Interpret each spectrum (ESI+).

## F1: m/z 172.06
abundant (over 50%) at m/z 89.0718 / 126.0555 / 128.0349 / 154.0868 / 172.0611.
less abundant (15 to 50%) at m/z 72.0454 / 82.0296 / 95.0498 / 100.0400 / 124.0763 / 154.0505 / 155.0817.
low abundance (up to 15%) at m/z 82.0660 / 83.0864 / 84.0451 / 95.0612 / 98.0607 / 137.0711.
By mass alone: 128.0349 C5H6NO3+, 100.0400 C4H6NO2+, 98.0607 C5H8NO+, 95.0612 C5H7N2+, 95.0498 C6H7O+, 84.0451 C4H6NO+, 82.0660 C5H8N+, 82.0296 C4H4NO+, 72.0454 C3H6NO+. Formula: undetermined. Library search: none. tR 7.1 min.

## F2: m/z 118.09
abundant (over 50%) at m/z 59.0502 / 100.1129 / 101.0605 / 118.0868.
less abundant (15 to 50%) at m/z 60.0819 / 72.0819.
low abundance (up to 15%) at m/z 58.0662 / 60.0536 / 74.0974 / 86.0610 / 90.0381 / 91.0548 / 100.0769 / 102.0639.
Formula: undetermined. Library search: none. tR 7.2 min.

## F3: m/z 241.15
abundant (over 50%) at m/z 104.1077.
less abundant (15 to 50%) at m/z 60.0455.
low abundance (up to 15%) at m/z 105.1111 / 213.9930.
By mass alone: 60.0455 C2H6NO+. Formula: undetermined. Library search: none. tR 7.2 min.

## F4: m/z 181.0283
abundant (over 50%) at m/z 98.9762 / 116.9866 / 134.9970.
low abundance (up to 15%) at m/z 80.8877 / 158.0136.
Probably not a sample metabolite as such: calcium adduct ion, CaC6H9N2O2+. tR 7.2 min.

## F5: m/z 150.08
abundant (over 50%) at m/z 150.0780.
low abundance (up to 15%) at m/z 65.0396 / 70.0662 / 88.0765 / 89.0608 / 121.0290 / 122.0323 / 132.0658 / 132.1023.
By mass alone: 70.0662 C4H8N+. Formula: undetermined. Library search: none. tR 7.2 min.

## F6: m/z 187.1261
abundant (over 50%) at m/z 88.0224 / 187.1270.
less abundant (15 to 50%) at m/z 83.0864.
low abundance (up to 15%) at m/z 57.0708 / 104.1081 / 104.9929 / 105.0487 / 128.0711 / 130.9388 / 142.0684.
By mass alone: 83.0864 C6H11+. Formula: undetermined. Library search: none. tR 7.3 min.

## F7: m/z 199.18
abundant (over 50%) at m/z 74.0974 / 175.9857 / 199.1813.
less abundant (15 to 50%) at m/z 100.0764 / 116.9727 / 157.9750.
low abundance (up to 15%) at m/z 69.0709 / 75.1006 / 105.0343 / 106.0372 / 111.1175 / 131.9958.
By mass alone: 111.1175 C8H15+, 100.0764 C5H10NO+, 74.0974 C4H12N+, 69.0709 C5H9+. Formula: undetermined. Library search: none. tR 7.3 min.

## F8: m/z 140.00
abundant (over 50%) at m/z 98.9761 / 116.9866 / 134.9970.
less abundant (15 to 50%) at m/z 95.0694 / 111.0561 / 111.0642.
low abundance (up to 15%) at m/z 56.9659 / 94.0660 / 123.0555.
Likely inorganic or metal-containing ion. tR 7.4 min.

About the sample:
Sample origin: Geodermatophilaceae_bacterium
Instrument: Q Exactive
Preparation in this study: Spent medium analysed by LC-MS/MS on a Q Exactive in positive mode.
Method: Q Exactive, positive mode, LC-MS/MS
Treatment: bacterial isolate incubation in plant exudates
Material: spent medium
Strain: URHA0031
Data set: Avena isolates exudates uptake
Tags: Avena, isolates, exudates, uptake
